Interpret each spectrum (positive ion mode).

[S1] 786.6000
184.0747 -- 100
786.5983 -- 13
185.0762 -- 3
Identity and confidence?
Ion formula C44H85NO8P+; adduct and structure open. This scan alone may not settle the call. RT 4.9 min. CE 20.

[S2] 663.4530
495.2647 -- 100 (C30H40O4P+)
607.3935 -- 44
439.2049 -- 42
551.3253 -- 30
496.2734 -- 22 (C30H41O4P+•)
383.1441 -- 21
663.4436 -- 21
608.3970 -- 19
551.3499 -- 16
440.2112 -- 15
552.3164 -- 7
496.2534 -- 7
553.3224 -- 7
552.3494 -- 6
327.0573 -- 6
383.1198 -- 6
497.2842 -- 4
327.0770 -- 4
384.1439 -- 3
327.0923 -- 3
What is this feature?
Likely Tris(2,4-di-tert-butylphenyl)phosphate, CC(C)(C)c1ccc(OP(=O)(Oc2ccc(C(C)(C)C)cc2C(C)(C)C)Oc2ccc(C(C)(C)C)cc2C(C)(C)C)c(C(C)(C)C)c1 (C42H63O4P, [M+H]+). RT 5.1 min. CE 20.
Candidates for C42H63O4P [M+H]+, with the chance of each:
Tris(2,4-di-tert-butylphenyl)phosphate, CC(C)(C)c1ccc(OP(=O)(Oc2ccc(C(C)(C)C)cc2C(C)(C)C)Oc2ccc(C(C)(C)C)cc2C(C)(C)C)c(C(C)(C)C)c1, p=81%
none of these, p=19%

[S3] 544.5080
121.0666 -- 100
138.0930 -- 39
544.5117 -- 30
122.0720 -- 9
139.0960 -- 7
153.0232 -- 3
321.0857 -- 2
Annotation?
Ion formula C36H66NO2+; adduct and structure open. This scan alone may not settle the call. Some main peaks are unassigned, so the spectrum may be mixed. RT 5.0 min. CE 20.

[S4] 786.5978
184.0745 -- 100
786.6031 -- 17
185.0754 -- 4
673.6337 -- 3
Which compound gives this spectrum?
Ion formula C44H85NO8P+; adduct and structure open. This scan alone may not settle the call. RT 5.0 min. CE 20.

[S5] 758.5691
184.0749 -- 100 (C12H10NO+)
758.5697 -- 13 (C42H81NO8P+ precursor)
185.0774 -- 6
648.6037 -- 2
Which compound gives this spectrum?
A weak lead: PC 34:2, C42H80NO8P, [M+H]+. RT 5.0 min. CE 20.

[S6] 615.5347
121.0652 -- 100 (C8H9O+)
122.0645 -- 6
111.1127 -- 3
449.4680 -- 3
123.0573 -- 2
544.5126 -- 2
Identity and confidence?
Tentative composition C40H71O4+. Another ion of the same compound would help confirm this. RT 5.0 min. CE 20.

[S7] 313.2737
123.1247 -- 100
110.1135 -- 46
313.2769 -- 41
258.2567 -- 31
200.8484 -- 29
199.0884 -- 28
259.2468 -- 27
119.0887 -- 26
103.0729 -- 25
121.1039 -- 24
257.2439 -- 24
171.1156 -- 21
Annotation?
Ion formula C19H37O3+; adduct and structure open. Possibly formed in the source. Some main peaks are unassigned, so the spectrum may be mixed. RT 5.1 min. CE 20.

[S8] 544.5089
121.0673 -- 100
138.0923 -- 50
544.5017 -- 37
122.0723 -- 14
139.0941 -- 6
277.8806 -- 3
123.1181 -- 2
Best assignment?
Ion formula C36H66NO2+; adduct and structure open. This scan alone may not settle the call. RT 5.0 min. CE 20.

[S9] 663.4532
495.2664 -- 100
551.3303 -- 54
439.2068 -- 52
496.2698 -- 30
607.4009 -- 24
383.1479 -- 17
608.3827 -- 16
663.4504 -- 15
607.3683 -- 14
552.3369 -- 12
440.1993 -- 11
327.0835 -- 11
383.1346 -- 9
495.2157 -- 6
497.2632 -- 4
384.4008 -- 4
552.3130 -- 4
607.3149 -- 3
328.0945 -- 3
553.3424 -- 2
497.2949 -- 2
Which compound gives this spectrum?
Ion formula C42H64O4P+; adduct and structure open. This scan alone may not settle the call. RT 5.0 min. CE 20.

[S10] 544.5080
121.0652 -- 100 (C8H9O+)
138.0929 -- 31
122.0692 -- 8
122.0604 -- 4
424.4425 -- 3
What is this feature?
Ion formula C36H66NO2+; adduct and structure open. This scan alone may not settle the call. RT 4.9 min. CE 20.

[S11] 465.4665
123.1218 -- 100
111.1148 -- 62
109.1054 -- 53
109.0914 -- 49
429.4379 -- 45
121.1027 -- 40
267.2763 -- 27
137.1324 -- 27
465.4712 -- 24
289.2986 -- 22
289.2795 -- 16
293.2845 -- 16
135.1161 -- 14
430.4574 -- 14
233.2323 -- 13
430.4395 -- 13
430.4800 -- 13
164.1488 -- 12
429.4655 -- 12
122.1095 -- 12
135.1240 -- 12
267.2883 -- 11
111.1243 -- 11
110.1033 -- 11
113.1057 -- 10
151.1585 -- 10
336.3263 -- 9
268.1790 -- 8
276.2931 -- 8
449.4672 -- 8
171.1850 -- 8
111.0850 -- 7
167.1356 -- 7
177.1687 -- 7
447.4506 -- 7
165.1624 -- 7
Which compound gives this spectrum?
Tentative composition C31H61O2+. This scan alone may not settle the call. Some main peaks are unassigned, so the spectrum may be mixed. RT 5.0 min. CE 20.

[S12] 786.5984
184.0738 -- 100 (C5H15NO4P+)
786.6064 -- 16 (C44H85NO8P+ precursor)
185.0792 -- 5
Which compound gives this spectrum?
Ion formula C44H85NO8P+; adduct and structure open. This scan alone may not settle the call. RT 4.9 min. CE 20.

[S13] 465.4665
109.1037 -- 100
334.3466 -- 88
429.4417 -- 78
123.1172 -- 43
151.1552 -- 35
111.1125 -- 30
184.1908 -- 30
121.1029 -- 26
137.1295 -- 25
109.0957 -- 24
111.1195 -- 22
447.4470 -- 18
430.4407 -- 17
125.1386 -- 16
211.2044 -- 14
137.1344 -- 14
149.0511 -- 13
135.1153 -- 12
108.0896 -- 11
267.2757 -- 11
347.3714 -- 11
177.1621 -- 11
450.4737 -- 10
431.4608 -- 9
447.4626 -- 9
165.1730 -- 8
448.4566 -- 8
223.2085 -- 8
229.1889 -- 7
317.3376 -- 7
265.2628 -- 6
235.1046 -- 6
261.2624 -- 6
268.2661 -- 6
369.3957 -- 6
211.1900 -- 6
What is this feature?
Tentative composition C31H61O2+. This scan alone may not settle the call. Some main peaks are unassigned, so the spectrum may be mixed. RT 5.0 min. CE 20.

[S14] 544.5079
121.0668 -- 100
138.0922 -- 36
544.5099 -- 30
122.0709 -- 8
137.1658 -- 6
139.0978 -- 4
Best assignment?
Ion formula C36H66NO2+; adduct and structure open. This scan alone may not settle the call. Some main peaks are unassigned, so the spectrum may be mixed. RT 5.0 min. CE 20.

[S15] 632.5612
121.0653 -- 100 (C8H9O+)
122.0649 -- 3
106.0728 -- 3
Identity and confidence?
C40H74NO4+; most likely C40H70O4 as [M+NH4]+. No structure assigned. This scan alone may not settle the call. RT 5.0 min. CE 20.
Candidates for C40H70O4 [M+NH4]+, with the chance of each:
CCCCCCCCCCCCCCCC(=O)OCCc1ccc(OC(=O)CCCCCCCCCCCCCCC)cc1 (in silico), p=10%
none of these, p=90%

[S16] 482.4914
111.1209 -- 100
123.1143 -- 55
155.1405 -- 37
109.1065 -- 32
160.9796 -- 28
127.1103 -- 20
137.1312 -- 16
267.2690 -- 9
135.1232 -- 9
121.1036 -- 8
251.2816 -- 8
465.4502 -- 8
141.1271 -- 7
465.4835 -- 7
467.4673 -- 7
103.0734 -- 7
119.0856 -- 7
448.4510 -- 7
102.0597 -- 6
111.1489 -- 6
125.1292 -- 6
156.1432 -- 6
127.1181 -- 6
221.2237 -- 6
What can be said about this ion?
Ion formula C31H64NO2+; adduct and structure open. This scan alone may not settle the call. Some main peaks are unassigned, so the spectrum may be mixed. RT 4.9 min. CE 20.

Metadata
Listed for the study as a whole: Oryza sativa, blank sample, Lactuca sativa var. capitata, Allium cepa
Acquired on: Waters Xevo G2 Q-Tof
Sample metadata: growth med: soil (promix and vermiculite); organism: Allium fistulosum; cultivar: White star
Title: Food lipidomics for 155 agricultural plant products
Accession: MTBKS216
